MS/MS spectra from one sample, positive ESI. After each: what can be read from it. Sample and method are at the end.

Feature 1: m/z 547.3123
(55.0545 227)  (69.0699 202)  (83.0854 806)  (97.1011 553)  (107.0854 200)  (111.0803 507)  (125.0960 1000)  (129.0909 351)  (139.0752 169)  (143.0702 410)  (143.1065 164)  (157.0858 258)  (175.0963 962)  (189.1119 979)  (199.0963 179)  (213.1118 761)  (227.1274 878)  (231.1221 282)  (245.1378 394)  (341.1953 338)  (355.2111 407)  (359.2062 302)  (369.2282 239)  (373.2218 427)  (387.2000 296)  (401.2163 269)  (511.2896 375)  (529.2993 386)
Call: Best ion formula, uncertain: C27H47O11+. Eluted at 5.3 min.
Peak formulas, by exact mass: 55.0545: C4H7+ | 69.0699: C5H9+ | 83.0854: C6H11+ | 97.1011: C7H13+ | 107.0854: C8H11+ | 111.0803: C7H11O+ | 125.0960: C8H13O+ | 129.0909: C7H13O2+ | 139.0752: C8H11O2+ | 143.0702: C7H11O3+ | 143.1065: C8H15O2+ | 157.0858: C8H13O3+ | 175.0963: C8H15O4+ | 189.1119: C9H17O4+ | 199.0963: C10H15O4+ | 213.1118: C11H17O4+ | 227.1274: C12H19O4+ | 231.1221: C11H19O5+ | 245.1378: C12H21O5+ | 341.1953: C18H29O6+ | 355.2111: C19H31O6+ loss of C8H16O5 | 359.2062: C18H31O7+ loss of C9H16O4 | 373.2218: C19H33O7+ loss of C8H14O4 | 387.2000: C19H31O8+ loss of C8H16O3 | 401.2163: C20H33O8+ loss of C7H14O3 | 511.2896: C27H43O9+ loss of 2 H2O | 529.2993: C27H45O10+ loss of H2O

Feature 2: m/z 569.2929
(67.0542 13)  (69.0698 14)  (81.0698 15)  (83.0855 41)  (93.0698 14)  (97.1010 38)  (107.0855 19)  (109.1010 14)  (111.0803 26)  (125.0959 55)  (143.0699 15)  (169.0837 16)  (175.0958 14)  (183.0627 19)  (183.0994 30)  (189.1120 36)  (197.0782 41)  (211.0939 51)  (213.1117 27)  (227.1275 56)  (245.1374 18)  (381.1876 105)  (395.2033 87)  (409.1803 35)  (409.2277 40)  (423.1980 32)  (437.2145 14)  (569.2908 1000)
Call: Best ion formula, uncertain: C27H46NaO11+. Eluted at 5.3 min.
Peak formulas, by exact mass: 67.0542: C5H7+ | 69.0698: C5H9+ | 81.0698: C6H9+ | 83.0855: C6H11+ | 93.0698: C7H9+ | 97.1010: C7H13+ | 107.0855: C8H11+ | 109.1010: C8H13+ | 111.0803: C7H11O+ | 125.0959: C8H13O+ | 143.0699: C7H11O3+ | 169.0837: C7H14NaO3+ | 175.0958: C8H15O4+ | 183.0627: C7H12NaO4+ | 183.0994: C8H16NaO3+ | 189.1120: C9H17O4+ | 197.0782: C8H14NaO4+ | 211.0939: C9H16NaO4+ | 213.1117: C11H17O4+ | 227.1275: C12H19O4+ | 245.1374: C12H21O5+ | 381.1876: C18H30NaO7+ loss of C9H16O4 | 395.2033: C19H32NaO7+ loss of C8H14O4 | 423.1980: C20H32NaO8+ loss of C7H14O3 | 437.2145: C21H34NaO8+ loss of C6H12O3 | 569.2908: C27H46NaO11+ (precursor)

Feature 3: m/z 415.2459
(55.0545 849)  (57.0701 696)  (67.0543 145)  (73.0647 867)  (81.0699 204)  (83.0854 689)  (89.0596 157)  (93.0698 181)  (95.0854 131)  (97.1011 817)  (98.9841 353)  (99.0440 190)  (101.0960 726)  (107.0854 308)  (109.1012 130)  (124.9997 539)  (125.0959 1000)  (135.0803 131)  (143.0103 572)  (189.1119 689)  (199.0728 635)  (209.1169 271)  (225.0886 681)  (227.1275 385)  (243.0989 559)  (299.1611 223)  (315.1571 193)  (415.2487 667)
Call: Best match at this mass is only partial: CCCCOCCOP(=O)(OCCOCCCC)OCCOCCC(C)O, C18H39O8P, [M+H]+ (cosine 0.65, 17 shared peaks). Tentative formulas, best first: C18H40O8P+ (100% of fragment height). Low-mass fragments fit 135.0803 C9H11O+, 125.0959 C8H13O+, 109.1012 C8H13+, 107.0854 C8H11+, 101.0960 C6H13O+, 99.0440 C5H7O2+, 97.1011 C7H13+, 95.0854 C7H11+, 93.0698 C7H9+, 89.0596 C4H9O2+, 83.0854 C6H11+, 81.0699 C6H9+, 73.0647 C4H9O+, 67.0543 C5H7+, 57.0701 C4H9+, 55.0545 C4H7+. Eluted at 5.3 min.

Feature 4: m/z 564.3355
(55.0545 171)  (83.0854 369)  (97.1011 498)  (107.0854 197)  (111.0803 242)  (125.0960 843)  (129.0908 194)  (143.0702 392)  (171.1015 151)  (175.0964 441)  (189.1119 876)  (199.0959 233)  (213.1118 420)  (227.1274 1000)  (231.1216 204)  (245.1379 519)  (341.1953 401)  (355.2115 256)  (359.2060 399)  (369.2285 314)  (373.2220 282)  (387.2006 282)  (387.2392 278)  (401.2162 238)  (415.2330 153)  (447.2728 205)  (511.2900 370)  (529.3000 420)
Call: Best ion formula, uncertain: C27H50NO11+. Eluted at 5.3 min.
Peak formulas, by exact mass: 55.0545: C4H7+ | 83.0854: C6H11+ | 97.1011: C7H13+ | 107.0854: C8H11+ | 111.0803: C7H11O+ | 125.0960: C8H13O+ | 129.0908: C7H13O2+ | 143.0702: C7H11O3+ | 171.1015: C9H15O3+ | 175.0964: C8H15O4+ | 189.1119: C9H17O4+ | 199.0959: C10H15O4+ | 213.1118: C11H17O4+ | 227.1274: C12H19O4+ | 231.1216: C11H19O5+ | 245.1379: C12H21O5+ | 341.1953: C18H29O6+ | 355.2115: C19H31O6+ | 359.2060: C18H31O7+ | 373.2220: C19H33O7+ loss of C8H17NO4 | 387.2006: C19H31O8+ loss of C8H19NO3 | 401.2162: C20H33O8+ loss of C7H17NO3 | 415.2330: C21H35O8+ loss of C6H15NO3 | 447.2728: C26H39O6+ loss of CH11NO5 | 511.2900: C27H43O9+ loss of 2 H2O + NH3 | 529.3000: C27H45O10+ loss of H2O + NH3

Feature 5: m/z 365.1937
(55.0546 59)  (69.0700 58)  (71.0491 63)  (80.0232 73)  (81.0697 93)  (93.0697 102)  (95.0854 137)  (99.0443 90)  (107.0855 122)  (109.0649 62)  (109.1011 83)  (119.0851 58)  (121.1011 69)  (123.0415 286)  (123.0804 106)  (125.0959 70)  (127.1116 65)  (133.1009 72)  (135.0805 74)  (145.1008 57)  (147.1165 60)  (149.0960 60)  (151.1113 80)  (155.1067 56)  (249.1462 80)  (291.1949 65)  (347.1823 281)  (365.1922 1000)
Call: Best ion formula, uncertain: C18H30NaO6+. A better scan would help confirm this. Eluted at 5.3 min.
Peak formulas, by exact mass: 55.0546: C4H7+ | 69.0700: C5H9+ | 71.0491: C4H7O+ | 81.0697: C6H9+ | 93.0697: C7H9+ | 95.0854: C7H11+ | 99.0443: C5H7O2+ | 107.0855: C8H11+ | 109.0649: C7H9O+ | 109.1011: C8H13+ | 119.0851: C9H11+ | 121.1011: C9H13+ | 123.0415: C5H8NaO2+ | 123.0804: C8H11O+ | 125.0959: C8H13O+ | 127.1116: C8H15O+ | 133.1009: C10H13+ | 135.0805: C9H11O+ | 145.1008: C11H13+ | 147.1165: C11H15+ | 149.0960: C10H13O+ | 151.1113: C10H15O+ | 155.1067: C9H15O2+ | 249.1462: C13H22NaO3+ loss of C5H8O3 | 291.1949: C18H27O3+ loss of H3NaO3 | 347.1823: C18H28NaO5+ loss of H2O | 365.1922: C18H30NaO6+ (precursor)

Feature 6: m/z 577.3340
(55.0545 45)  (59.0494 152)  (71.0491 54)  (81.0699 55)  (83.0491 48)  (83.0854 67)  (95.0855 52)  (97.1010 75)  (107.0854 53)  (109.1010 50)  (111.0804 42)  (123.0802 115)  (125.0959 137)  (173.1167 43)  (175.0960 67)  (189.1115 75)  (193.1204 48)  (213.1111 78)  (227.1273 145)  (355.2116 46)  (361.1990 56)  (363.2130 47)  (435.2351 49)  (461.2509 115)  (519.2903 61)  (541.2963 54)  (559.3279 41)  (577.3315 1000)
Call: Best ion formula, uncertain: C30H50NaO9+. Eluted at 5.3 min.
Peak formulas, by exact mass: 55.0545: C4H7+ | 59.0494: C3H7O+ | 71.0491: C4H7O+ | 81.0699: C6H9+ | 83.0491: C5H7O+ | 83.0854: C6H11+ | 95.0855: C7H11+ | 97.1010: C7H13+ | 107.0854: C8H11+ | 109.1010: C8H13+ | 111.0804: C7H11O+ | 123.0802: C8H11O+ | 125.0959: C8H13O+ | 173.1167: C9H17O3+ | 175.0960: C8H15O4+ | 189.1115: C9H17O4+ | 193.1204: C10H18NaO2+ | 213.1111: C11H17O4+ | 227.1273: C12H19O4+ | 355.2116: C19H31O6+ | 361.1990: C19H30NaO5+ | 363.2130: C19H32NaO5+ | 435.2351: C22H36NaO7+ loss of C8H14O2 | 461.2509: C24H38NaO7+ loss of C6H12O2 | 577.3315: C30H50NaO9+ (precursor)

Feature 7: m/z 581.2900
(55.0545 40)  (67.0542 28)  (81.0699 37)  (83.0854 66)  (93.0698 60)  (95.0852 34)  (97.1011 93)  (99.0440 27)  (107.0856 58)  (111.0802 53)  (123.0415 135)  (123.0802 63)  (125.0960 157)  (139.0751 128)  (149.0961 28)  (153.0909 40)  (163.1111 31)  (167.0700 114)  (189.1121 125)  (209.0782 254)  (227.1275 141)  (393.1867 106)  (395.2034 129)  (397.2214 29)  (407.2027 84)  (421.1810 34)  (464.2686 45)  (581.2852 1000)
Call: Tentative formulas, best first: C32H46NaO6S+ (100% of fragment height). Low-mass fragments fit 149.0961 C10H13O+, 125.0960 C8H13O+, 123.0802 C8H11O+, 111.0802 C7H11O+, 107.0856 C8H11+, 99.0440 C5H7O2+, 97.1011 C7H13+, 95.0852 C7H11+, 93.0698 C7H9+, 83.0854 C6H11+, 81.0699 C6H9+, 67.0542 C5H7+, 55.0545 C4H7+. Eluted at 5.3 min.

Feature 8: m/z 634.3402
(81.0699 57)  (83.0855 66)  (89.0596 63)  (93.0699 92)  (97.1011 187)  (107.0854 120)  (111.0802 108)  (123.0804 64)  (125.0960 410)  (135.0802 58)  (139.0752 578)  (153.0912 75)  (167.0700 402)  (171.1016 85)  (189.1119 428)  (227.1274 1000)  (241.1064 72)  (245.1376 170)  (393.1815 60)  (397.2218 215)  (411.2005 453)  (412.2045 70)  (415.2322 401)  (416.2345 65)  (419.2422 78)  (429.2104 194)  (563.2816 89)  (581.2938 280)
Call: Best ion formula, uncertain: C30H52NO13+. Eluted at 5.3 min.
Peak formulas, by exact mass: 81.0699: C6H9+ | 83.0855: C6H11+ | 89.0596: C4H9O2+ | 93.0699: C7H9+ | 97.1011: C7H13+ | 107.0854: C8H11+ | 111.0802: C7H11O+ | 123.0804: C8H11O+ | 125.0960: C8H13O+ | 135.0802: C9H11O+ | 139.0752: C8H11O2+ | 153.0912: C9H13O2+ | 167.0700: C9H11O3+ | 171.1016: C9H15O3+ | 189.1119: C9H17O4+ | 227.1274: C12H19O4+ | 241.1064: C12H17O5+ | 245.1376: C12H21O5+ | 397.2218: C21H33O7+ | 411.2005: C21H31O8+ | 415.2322: C21H35O8+ | 429.2104: C21H33O9+ | 581.2938: C30H45O11+ loss of 2 H2O + NH3

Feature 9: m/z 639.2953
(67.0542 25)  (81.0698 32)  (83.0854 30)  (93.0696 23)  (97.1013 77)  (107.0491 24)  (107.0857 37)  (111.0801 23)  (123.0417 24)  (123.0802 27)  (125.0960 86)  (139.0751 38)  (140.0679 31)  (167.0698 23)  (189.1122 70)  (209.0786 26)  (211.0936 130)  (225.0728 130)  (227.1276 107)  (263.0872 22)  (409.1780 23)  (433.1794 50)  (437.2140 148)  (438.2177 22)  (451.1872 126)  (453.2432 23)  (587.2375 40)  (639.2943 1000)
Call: Best ion formula, uncertain: C30H48NaO13+. Eluted at 5.3 min.
Peak formulas, by exact mass: 67.0542: C5H7+ | 81.0698: C6H9+ | 83.0854: C6H11+ | 93.0696: C7H9+ | 97.1013: C7H13+ | 107.0491: C7H7O+ | 107.0857: C8H11+ | 111.0801: C7H11O+ | 123.0417: C5H8NaO2+ | 123.0802: C8H11O+ | 125.0960: C8H13O+ | 139.0751: C8H11O2+ | 167.0698: C9H11O3+ | 189.1122: C9H17O4+ | 209.0786: C9H14NaO4+ | 211.0936: C9H16NaO4+ | 225.0728: C9H14NaO5+ | 227.1276: C12H19O4+ | 437.2140: C21H34NaO8+ | 639.2943: C30H48NaO13+ (precursor)

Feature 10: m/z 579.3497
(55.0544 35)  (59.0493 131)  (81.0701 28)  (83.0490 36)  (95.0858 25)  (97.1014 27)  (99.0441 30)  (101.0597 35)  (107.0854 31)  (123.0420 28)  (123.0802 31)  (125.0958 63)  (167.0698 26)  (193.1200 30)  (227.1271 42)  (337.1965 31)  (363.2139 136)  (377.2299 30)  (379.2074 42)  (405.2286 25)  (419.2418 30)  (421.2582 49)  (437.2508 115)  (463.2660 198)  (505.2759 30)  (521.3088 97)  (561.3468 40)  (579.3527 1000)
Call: Tentative formulas, best first: C30H52NaO9+ (88% of fragment height). Low-mass fragments fit 125.0958 C8H13O+, 123.0802 C8H11O+, 107.0854 C8H11+, 101.0597 C5H9O2+, 99.0441 C5H7O2+, 97.1014 C7H13+, 95.0858 C7H11+, 83.0490 C5H7O+, 81.0701 C6H9+, 59.0493 C3H7O+, 55.0544 C4H7+. Eluted at 5.3 min.

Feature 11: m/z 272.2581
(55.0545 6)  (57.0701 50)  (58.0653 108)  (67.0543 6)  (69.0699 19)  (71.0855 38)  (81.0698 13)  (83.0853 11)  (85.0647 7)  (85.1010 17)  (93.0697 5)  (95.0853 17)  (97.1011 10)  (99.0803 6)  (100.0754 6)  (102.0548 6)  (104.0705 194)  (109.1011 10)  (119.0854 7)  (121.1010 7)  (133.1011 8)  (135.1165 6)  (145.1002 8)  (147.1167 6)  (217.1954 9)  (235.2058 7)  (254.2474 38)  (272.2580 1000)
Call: [M+H]+ of C16H33NO2; probably 2-(Dodecyldimethylammonio)acetate, CCCCCCCCCCCC[N+](C)(C)CC(=O)[O-] or a near isomer. Eluted at 5.4 min.
Peak formulas, by exact mass: 57.0701: C4H9+ | 58.0653: C3H8N+ | 69.0699: C5H9+ | 71.0855: C5H11+ | 81.0698: C6H9+ loss of C10H25NO2 | 83.0853: C6H11+ loss of C10H23NO2 | 85.1010: C6H13+ loss of C10H21NO2 | 95.0853: C7H11+ loss of C9H23NO2 | 97.1011: C7H13+ loss of C9H21NO2 | 104.0705: C4H10NO2+ loss of C12H24 | 109.1011: C8H13+ loss of C8H21NO2 | 254.2474: C16H32NO+ loss of H2O | 272.2580: C16H34NO2+ (precursor)
Possible structures for C16H33NO2 [M+H]+ (probability): 2-(Dodecyldimethylammonio)acetate, CCCCCCCCCCCC[N+](C)(C)CC(=O)[O-] 80% | other 20%

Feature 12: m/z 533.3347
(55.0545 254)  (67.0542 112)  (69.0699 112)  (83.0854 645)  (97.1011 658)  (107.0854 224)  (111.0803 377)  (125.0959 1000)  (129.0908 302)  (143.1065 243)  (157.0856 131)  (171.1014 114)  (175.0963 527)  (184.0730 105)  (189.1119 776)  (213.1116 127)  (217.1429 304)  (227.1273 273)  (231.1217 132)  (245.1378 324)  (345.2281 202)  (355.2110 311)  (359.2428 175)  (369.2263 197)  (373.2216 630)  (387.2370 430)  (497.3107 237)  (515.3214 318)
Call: Tentative formulas, best first: C26H50N2O7P+ (92% of fragment height); C31H46N2NaO4+ (92% of fragment height); C28H45N4O6+ (100% of fragment height). Top candidate: [M+H]+ of C26H49N2O7P. Assuming C26H50N2O7P+: fragments: 227.1273 C12H19O4+, 217.1429 C11H21O4+, 213.1116 C11H17O4+, 189.1119 C9H17O4+, 184.0730 C5H15NO4P+, 175.0963 C8H15O4+, 171.1014 C9H15O3+, 157.0856 C8H13O3+, 143.1065 C8H15O2+, 129.0908 C7H13O2+, 125.0959 C8H13O+, 111.0803 C7H11O+, 107.0854 C8H11+, 97.1011 C7H13+, 83.0854 C6H11+, 69.0699 C5H9+, 67.0542 C5H7+, 55.0545 C4H7+. Eluted at 5.4 min.

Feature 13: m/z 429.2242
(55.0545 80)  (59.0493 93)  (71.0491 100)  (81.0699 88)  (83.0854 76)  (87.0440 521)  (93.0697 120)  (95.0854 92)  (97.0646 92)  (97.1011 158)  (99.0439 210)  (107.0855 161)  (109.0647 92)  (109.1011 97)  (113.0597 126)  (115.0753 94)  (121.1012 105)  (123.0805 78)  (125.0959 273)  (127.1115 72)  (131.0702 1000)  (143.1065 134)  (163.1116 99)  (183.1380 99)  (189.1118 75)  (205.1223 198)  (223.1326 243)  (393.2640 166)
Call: Best ion formula, uncertain: C18H38O9P+. A better scan would help confirm this. Eluted at 5.4 min.
Peak formulas, by exact mass: 55.0545: C4H7+ | 59.0493: C3H7O+ | 71.0491: C4H7O+ | 81.0699: C6H9+ | 83.0854: C6H11+ | 87.0440: C4H7O2+ | 93.0697: C7H9+ | 95.0854: C7H11+ | 97.0646: C6H9O+ | 97.1011: C7H13+ | 99.0439: C5H7O2+ | 107.0855: C8H11+ | 109.0647: C7H9O+ | 109.1011: C8H13+ | 113.0597: C6H9O2+ | 115.0753: C6H11O2+ | 121.1012: C9H13+ | 123.0805: C8H11O+ | 125.0959: C8H13O+ | 127.1115: C8H15O+ | 131.0702: C6H11O3+ | 143.1065: C8H15O2+ | 163.1116: C11H15O+ | 183.1380: C11H19O2+ | 189.1118: C9H17O4+ | 205.1223: C13H17O2+ | 223.1326: C13H19O3+
Possible structures for C18H37O9P [M+H]+ (probability): 4-[2-[bis(2-butoxyethoxy)phosphoryloxy]ethoxy]butanoic acid, CCCCOCCOP(=O)(OCCOCCCC)OCCOCCCC(=O)O 25% | other 75%

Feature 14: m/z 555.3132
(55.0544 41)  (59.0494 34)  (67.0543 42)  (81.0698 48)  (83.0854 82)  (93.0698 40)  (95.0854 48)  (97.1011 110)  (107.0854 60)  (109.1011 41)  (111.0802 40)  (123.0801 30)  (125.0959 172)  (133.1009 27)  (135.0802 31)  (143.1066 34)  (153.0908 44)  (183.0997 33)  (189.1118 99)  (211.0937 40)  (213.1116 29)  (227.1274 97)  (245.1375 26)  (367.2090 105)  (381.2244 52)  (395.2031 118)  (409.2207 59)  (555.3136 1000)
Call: Best ion formula, uncertain: C27H48NaO10+. Eluted at 5.4 min.
Peak formulas, by exact mass: 55.0544: C4H7+ | 59.0494: C3H7O+ | 67.0543: C5H7+ | 81.0698: C6H9+ | 83.0854: C6H11+ | 93.0698: C7H9+ | 95.0854: C7H11+ | 97.1011: C7H13+ | 107.0854: C8H11+ | 109.1011: C8H13+ | 111.0802: C7H11O+ | 123.0801: C8H11O+ | 125.0959: C8H13O+ | 133.1009: C10H13+ | 135.0802: C9H11O+ | 143.1066: C8H15O2+ | 153.0908: C9H13O2+ | 183.0997: C8H16NaO3+ | 189.1118: C9H17O4+ | 211.0937: C9H16NaO4+ | 213.1116: C11H17O4+ | 227.1274: C12H19O4+ | 245.1375: C12H21O5+ | 367.2090: C18H32NaO6+ loss of C9H16O4 | 381.2244: C19H34NaO6+ loss of C8H14O4 | 395.2031: C19H32NaO7+ loss of C8H16O3 | 409.2207: C20H34NaO7+ loss of C7H14O3 | 555.3136: C27H48NaO10+ (precursor)

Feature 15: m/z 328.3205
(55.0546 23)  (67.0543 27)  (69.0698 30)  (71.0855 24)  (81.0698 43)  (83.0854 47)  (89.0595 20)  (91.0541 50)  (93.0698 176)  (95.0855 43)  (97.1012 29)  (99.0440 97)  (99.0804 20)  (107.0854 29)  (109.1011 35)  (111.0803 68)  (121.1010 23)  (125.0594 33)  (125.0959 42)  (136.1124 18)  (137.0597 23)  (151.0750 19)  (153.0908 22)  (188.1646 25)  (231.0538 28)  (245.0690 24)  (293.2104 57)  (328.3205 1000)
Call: Best ion formula, uncertain: C20H42NO2+. Eluted at 5.4 min.
Peak formulas, by exact mass: 55.0546: C4H7+ | 67.0543: C5H7+ | 69.0698: C5H9+ | 71.0855: C5H11+ | 81.0698: C6H9+ | 83.0854: C6H11+ | 91.0541: C7H7+ | 93.0698: C7H9+ | 95.0855: C7H11+ | 97.1012: C7H13+ | 99.0440: C5H7O2+ | 99.0804: C6H11O+ | 107.0854: C8H11+ | 109.1011: C8H13+ | 111.0803: C7H11O+ | 121.1010: C9H13+ | 125.0959: C8H13O+ | 136.1124: C9H14N+ loss of C11H28O2 | 188.1646: C10H22NO2+ loss of C10H20 | 328.3205: C20H42NO2+ (precursor)

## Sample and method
Source given for the study: built environment
MS platform: Q Exactive
Preparation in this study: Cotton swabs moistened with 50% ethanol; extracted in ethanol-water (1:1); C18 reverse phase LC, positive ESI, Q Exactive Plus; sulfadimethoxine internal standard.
This injection: surface location: floor_addIfOfficeOrLab; method: C18 positive ESI Q Exactive Plus; material: metal surface swab; setting: teaching building; extract: 50% ethanol
Project: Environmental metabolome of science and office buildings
